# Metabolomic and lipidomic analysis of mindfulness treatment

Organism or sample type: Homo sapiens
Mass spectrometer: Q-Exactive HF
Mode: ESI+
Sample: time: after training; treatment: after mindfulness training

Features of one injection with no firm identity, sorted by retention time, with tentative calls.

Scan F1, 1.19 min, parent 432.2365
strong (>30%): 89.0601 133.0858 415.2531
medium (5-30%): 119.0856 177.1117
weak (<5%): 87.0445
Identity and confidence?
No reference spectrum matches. No formula scored well. Low-mass fragments fit 119.0856 C9H11+, 89.0601 C4H9O2+. Often a marker: 89.0601 (polyethylene glycol unit); isomers are possible.

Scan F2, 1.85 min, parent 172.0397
strong (>30%): 108.0422 [C4H7NNaO+ (CH4OS lost)] 172.0401 [precursor]
medium (5-30%): 72.0450 [C3H6NO+ (C2H5NaOS lost)] 73.0482 89.0716 90.0749 130.0651
What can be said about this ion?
C5H11NNaO2S+; most likely C5H11NO2S as [M+Na]+. No structure assigned.

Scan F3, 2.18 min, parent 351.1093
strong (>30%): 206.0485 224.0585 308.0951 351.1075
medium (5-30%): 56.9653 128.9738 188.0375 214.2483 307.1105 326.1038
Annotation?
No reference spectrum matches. Tentative formulas, best first: C21H16N2NaO2+ (score 0.12, explains 82%).

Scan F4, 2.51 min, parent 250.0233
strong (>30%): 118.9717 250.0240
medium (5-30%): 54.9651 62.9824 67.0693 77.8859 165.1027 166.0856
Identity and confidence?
Tentative composition C4H14NO7P2+.

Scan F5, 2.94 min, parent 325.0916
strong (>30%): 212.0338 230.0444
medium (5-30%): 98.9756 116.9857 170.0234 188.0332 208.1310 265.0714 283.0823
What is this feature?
Likely metal adduct ion.

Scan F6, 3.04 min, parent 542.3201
strong (>30%): 104.1072 [C5H14NO+] 483.2473 [C23H41NaO7P+ (C3H9N lost)] 542.3209 [precursor]
medium (5-30%): 86.0968 [C5H12N+] 146.9814 [C2H5NaO4P+] 337.2723 [C19H38NaO3+]
What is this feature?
C26H50NNaO7P+; most likely C26H50NO7P as [M+Na]+. No structure assigned.

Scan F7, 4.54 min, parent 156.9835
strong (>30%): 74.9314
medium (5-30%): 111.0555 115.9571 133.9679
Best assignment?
Likely inorganic or metal-containing ion.

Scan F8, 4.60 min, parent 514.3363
strong (>30%): 285.2573 [C21H33+]
medium (5-30%): 81.0704 [C6H9+] 95.0860 [C7H11+] 109.1014 [C8H13+] 123.1172 [C9H15+] 135.1170 [C10H15+] 141.0179 [C6H5O4+] 149.1327 [C11H17+] 175.1480 [C13H19+] 189.1633 [C14H21+] 203.1791 [C15H23+] 208.8664 303.2689 [C21H35O+]
Identity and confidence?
Tentatively Pregnanediol glucuronide, CC(O)C1CCC2C3CCC4CC(OC5OC(C(=O)O)C(O)C(O)C5O)CCC4(C)C3CCC12C or a related isomer (C27H44O8, [M+NH4]+). Class: Steroids and steroid derivatives.
Candidates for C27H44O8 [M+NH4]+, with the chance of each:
- Pregnanediol glucuronide, CC(O)C1CCC2C3CCC4CC(OC5OC(C(=O)O)C(O)C(O)C5O)CCC4(C)C3CCC12C, p=0.56
- CC(O)C1CCC2C3CCC4CC(OC5C(O)OC(C(=O)O)C(O)C5O)CCC4(C)C3CCC12C, p=0.04
- CC1CC2CC(OC3OC(C(=O)O)C(O)C(O)C3O)CCC2(C)C2CCC3(C)C(CCC3(C)O)C12, p=0.03
- CC(OC1OC(C(=O)O)C(O)C(O)C1O)C1CCC2C3CCC4CC(O)CCC4(C)C3CCC12C (in silico), p=0.03
- something else, p=0.34

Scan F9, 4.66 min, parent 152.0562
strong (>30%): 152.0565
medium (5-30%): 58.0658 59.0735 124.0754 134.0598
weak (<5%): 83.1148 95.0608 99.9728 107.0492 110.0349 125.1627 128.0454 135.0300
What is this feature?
The ion is C5H6N5O+.

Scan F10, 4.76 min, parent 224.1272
strong (>30%): 60.0814 [C3H10N+ protonated trimethylamine] 123.0440 [C7H7O2+ (C5H11NO lost)] 147.0437 [C9H7O2+ (C3H11NO lost)] 165.0543 [C9H9O3+ (*C(Cc1ccc(O)cc1)C(=O)O)] 224.1276 [precursor]
medium (5-30%): 119.0492 [C8H7O+ (C4H11NO2 lost)]
Best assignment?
Likely tyrosine betaine, C[N+](C)(C)C(Cc1ccc(O)cc1)C(=O)O (C12H18NO3, [M]+).
Candidates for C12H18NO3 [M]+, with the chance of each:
- tyrosine betaine, C[N+](C)(C)C(Cc1ccc(O)cc1)C(=O)O, p=0.75
- something else, p=0.25

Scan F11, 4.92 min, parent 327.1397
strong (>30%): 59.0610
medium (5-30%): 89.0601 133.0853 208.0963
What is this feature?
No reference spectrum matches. Tentative formulas, best first: C12H19N6O5+ (score 0.09, explains 93%). Low-mass fragments fit 89.0601 C4H9O2+, 59.0610 C2H7N2+.

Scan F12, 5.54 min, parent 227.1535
strong (>30%): 184.0992 [C12H12N2+•]
medium (5-30%): 167.0537 185.1071 [C12H13N2+ (C3H6 lost)] 227.1529 [precursor]
weak (<5%): 138.0274
Best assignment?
Tentatively N-Isopropyl-N-phenyl-p-phenylenediamine, CC(C)Nc1ccc(Nc2ccccc2)cc1 (C15H18N2, [M+H]+).
Candidates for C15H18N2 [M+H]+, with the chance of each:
- N-Isopropyl-N-phenyl-p-phenylenediamine, CC(C)Nc1ccc(Nc2ccccc2)cc1, p=0.62
- something else, p=0.38

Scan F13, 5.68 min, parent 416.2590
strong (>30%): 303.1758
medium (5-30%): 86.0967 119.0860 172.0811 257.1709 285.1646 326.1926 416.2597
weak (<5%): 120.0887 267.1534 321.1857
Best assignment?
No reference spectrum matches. No formula scored well. Low-mass fragments fit 119.0860 C9H11+, 86.0967 C5H12N+.

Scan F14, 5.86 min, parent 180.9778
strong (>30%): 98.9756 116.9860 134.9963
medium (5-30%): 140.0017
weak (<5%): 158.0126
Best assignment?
Likely inorganic or metal-containing ion.

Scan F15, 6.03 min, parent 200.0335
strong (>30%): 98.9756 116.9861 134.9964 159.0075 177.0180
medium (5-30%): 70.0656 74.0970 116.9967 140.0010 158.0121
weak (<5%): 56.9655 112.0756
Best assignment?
Reads as calcium adduct ion (CaC5H10N3O3+).

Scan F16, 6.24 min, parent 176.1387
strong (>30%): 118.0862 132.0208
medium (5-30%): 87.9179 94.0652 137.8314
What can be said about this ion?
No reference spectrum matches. No formula scored well. Low-mass fragments fit 118.0862 C5H12NO2+.

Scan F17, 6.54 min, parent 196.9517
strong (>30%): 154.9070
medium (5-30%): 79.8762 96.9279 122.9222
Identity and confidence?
Likely inorganic or metal-containing ion.

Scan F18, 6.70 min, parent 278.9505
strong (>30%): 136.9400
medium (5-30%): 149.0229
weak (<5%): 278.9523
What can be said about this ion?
Likely inorganic or metal-containing ion.

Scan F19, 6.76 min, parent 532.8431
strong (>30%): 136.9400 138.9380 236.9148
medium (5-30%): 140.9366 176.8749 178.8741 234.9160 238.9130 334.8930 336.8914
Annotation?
Likely inorganic or metal-containing ion.
